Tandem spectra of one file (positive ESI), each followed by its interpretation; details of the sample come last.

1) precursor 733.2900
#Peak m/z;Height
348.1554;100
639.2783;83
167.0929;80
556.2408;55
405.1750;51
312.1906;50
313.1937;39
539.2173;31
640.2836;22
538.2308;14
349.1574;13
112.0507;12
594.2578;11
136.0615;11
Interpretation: Fragments with one fitting formula: 112.0507 C4H6N3O+. Eluted at 6.1 min.

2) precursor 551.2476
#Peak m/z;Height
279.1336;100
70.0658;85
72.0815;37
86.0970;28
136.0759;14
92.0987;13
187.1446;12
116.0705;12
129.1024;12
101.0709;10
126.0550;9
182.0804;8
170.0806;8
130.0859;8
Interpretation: Fragments with one fitting formula: 86.0970 C5H12N+, 72.0815 C4H10N+, 70.0658 C4H8N+. Eluted at 6.1 min.

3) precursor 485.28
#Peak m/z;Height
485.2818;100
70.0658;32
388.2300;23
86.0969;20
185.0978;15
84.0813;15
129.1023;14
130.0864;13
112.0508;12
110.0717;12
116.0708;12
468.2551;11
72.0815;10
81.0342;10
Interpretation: Fragments with one fitting formula: 86.0969 C5H12N+, 84.0813 C5H10N+, 70.0658 C4H8N+. Eluted at 6.2 min.

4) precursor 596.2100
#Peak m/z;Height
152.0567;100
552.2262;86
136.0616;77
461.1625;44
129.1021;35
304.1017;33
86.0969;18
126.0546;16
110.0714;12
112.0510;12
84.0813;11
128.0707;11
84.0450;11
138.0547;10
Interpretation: Fragments with one fitting formula: 112.0510 C4H6N3O+, 110.0714 C5H8N3+, 86.0969 C5H12N+. Eluted at 6.3 min.

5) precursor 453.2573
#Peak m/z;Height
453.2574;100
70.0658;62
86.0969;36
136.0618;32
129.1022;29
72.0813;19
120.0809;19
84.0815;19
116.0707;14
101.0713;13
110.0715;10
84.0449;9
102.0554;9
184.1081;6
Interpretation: Fragments with one fitting formula: 86.0969 C5H12N+, 72.0813 C4H10N+, 70.0658 C4H8N+. Eluted at 6.4 min.

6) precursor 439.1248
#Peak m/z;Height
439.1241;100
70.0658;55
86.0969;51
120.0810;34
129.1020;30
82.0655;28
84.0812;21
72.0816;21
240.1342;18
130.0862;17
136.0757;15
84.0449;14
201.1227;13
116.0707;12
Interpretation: Fragments with one fitting formula: 120.0810 C8H10N+, 86.0969 C5H12N+, 70.0658 C4H8N+. Eluted at 6.4 min.

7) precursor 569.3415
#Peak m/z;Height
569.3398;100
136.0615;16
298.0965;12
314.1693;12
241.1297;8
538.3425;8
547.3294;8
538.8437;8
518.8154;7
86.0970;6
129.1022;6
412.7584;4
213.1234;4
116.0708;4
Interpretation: Fragments with one fitting formula: 116.0708 C5H10NO2+, 86.0970 C5H12N+. Eluted at 6.4 min.

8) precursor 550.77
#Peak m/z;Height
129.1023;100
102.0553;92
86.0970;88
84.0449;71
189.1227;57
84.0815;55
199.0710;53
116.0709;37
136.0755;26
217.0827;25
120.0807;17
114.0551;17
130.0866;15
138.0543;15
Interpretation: Fragments with one fitting formula: 129.1023 C6H13N2O+, 102.0553 C4H8NO2+, 86.0970 C5H12N+. Eluted at 6.5 min.

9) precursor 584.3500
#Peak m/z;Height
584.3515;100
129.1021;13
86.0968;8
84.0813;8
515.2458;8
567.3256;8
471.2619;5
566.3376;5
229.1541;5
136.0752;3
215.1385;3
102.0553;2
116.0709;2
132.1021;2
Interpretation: Fragments with one fitting formula: 102.0553 C4H8NO2+, 86.0968 C5H12N+, 84.0813 C5H10N+. Eluted at 6.5 min.

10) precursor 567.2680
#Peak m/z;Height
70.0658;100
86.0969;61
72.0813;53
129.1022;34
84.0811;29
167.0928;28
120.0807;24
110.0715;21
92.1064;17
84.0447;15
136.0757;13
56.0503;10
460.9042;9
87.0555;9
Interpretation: Fragments with one fitting formula: 86.0969 C5H12N+, 72.0813 C4H10N+, 70.0658 C4H8N+. Eluted at 6.6 min.

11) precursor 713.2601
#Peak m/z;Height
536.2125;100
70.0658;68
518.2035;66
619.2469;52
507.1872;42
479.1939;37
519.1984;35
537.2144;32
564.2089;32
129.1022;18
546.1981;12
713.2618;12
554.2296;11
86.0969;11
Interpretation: Fragments with one fitting formula: 86.0969 C5H12N+, 70.0658 C4H8N+. Eluted at 6.7 min.

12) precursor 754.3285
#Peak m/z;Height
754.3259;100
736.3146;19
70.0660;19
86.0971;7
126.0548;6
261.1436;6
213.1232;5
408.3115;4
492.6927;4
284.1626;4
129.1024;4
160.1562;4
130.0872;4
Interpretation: Fragments with one fitting formula: 129.1024 C6H13N2O+, 86.0971 C5H12N+, 70.0660 C4H8N+. Eluted at 6.7 min.

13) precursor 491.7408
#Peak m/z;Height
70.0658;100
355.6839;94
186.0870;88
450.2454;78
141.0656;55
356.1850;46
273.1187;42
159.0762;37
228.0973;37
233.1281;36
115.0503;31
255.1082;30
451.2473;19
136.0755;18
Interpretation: Fragments with one fitting formula: 141.0656 C6H9N2O2+, 115.0503 C4H7N2O2+, 70.0658 C4H8N+. Eluted at 6.8 min.

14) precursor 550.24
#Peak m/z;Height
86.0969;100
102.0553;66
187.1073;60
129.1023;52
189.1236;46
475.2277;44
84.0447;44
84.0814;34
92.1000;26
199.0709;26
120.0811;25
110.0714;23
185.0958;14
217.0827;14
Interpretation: Fragments with one fitting formula: 129.1023 C6H13N2O+, 102.0553 C4H8NO2+, 86.0969 C5H12N+. Eluted at 6.8 min.

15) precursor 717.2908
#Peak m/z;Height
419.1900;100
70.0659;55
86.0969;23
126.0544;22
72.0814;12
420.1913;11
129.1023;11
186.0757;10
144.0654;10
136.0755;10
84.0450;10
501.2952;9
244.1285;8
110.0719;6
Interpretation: Fragments with one fitting formula: 86.0969 C5H12N+, 72.0814 C4H10N+, 70.0659 C4H8N+. Eluted at 6.8 min.

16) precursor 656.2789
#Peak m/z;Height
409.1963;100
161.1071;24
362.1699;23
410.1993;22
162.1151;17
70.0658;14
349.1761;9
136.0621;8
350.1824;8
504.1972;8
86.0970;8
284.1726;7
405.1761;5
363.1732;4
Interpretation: Fragments with one fitting formula: 161.1071 C10H13N2+, 136.0621 C5H6N5+, 70.0658 C4H8N+. Eluted at 6.9 min.

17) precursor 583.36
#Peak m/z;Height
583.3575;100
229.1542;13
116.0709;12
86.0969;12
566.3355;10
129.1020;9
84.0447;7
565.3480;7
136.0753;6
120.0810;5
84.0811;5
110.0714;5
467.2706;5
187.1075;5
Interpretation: Fragments with one fitting formula: 116.0709 C5H10NO2+, 86.0969 C5H12N+, 84.0447 C4H6NO+. Eluted at 6.9 min.

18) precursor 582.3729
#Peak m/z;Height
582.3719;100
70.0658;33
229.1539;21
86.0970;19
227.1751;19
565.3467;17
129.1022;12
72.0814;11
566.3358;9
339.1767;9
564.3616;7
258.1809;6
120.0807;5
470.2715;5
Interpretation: Fragments with one fitting formula: 86.0970 C5H12N+, 72.0814 C4H10N+, 70.0658 C4H8N+. Eluted at 6.9 min.

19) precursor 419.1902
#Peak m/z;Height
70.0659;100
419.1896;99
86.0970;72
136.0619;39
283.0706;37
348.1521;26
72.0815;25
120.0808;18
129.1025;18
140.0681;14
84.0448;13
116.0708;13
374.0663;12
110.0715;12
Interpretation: Fragments with one fitting formula: 136.0619 C5H6N5+, 86.0970 C5H12N+, 70.0659 C4H8N+. Eluted at 7.0 min.

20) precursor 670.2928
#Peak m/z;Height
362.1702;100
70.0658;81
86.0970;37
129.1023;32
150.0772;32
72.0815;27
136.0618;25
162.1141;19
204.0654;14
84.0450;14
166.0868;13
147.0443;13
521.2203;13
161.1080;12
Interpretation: Fragments with one fitting formula: 129.1023 C6H13N2O+, 86.0970 C5H12N+, 70.0658 C4H8N+. Eluted at 7.0 min.

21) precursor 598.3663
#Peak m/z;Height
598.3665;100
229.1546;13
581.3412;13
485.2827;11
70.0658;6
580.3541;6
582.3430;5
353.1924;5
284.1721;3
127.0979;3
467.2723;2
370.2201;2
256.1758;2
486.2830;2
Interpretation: Fragments with one fitting formula: 127.0979 C5H11N4+, 70.0658 C4H8N+. Eluted at 7.1 min.

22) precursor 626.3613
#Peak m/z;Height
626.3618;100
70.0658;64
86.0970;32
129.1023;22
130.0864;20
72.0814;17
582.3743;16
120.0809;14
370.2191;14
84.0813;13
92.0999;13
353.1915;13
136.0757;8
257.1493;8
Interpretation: Fragments with one fitting formula: 130.0864 C6H12NO2+, 86.0970 C5H12N+, 70.0658 C4H8N+. Eluted at 7.1 min.

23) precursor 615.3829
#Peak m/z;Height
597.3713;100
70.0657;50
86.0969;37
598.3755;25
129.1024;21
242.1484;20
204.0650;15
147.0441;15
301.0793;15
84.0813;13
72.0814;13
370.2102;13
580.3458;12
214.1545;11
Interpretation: Fragments with one fitting formula: 129.1024 C6H13N2O+, 86.0969 C5H12N+, 70.0657 C4H8N+. Eluted at 7.1 min.

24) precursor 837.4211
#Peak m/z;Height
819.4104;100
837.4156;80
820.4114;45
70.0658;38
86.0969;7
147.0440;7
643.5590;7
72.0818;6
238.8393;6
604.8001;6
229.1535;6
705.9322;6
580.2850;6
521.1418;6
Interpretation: Fragments with one fitting formula: 86.0969 C5H12N+, 70.0658 C4H8N+. Eluted at 7.1 min.

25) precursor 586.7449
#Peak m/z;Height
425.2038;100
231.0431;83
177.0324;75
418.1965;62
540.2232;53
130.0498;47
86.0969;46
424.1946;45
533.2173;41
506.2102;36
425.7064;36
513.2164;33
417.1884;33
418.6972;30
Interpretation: Fragments with one fitting formula: 130.0498 C5H8NO3+, 86.0969 C5H12N+. Eluted at 7.2 min.

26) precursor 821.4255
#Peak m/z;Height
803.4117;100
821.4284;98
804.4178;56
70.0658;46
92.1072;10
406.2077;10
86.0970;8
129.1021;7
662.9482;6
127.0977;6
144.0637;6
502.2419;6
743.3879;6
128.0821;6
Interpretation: Fragments with one fitting formula: 127.0977 C5H11N4+, 86.0970 C5H12N+, 70.0658 C4H8N+. Eluted at 7.3 min.

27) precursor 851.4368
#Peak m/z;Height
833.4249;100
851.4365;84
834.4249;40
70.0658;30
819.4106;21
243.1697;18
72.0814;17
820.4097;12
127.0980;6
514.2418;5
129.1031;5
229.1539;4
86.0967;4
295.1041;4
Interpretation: Fragments with one fitting formula: 127.0980 C5H11N4+, 72.0814 C4H10N+, 70.0658 C4H8N+. Eluted at 7.3 min.

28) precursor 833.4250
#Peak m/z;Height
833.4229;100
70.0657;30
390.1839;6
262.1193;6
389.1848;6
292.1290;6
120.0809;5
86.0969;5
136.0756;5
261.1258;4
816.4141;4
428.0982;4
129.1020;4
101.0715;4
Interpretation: Fragments with one fitting formula: 120.0809 C8H10N+, 86.0969 C5H12N+, 70.0657 C4H8N+. Eluted at 7.4 min.

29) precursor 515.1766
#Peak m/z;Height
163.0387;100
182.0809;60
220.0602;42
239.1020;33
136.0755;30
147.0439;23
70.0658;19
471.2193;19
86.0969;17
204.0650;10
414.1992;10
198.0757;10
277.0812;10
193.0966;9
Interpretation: Fragments with one fitting formula: 86.0969 C5H12N+, 70.0658 C4H8N+. Eluted at 7.4 min.

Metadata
Species: Theonella swinhoei
MS platform: Q Exactive
Preparation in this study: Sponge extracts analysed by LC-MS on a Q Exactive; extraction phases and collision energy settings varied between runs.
Material: sponge tissue
Study: Theonella swinhoei (white chemotype)
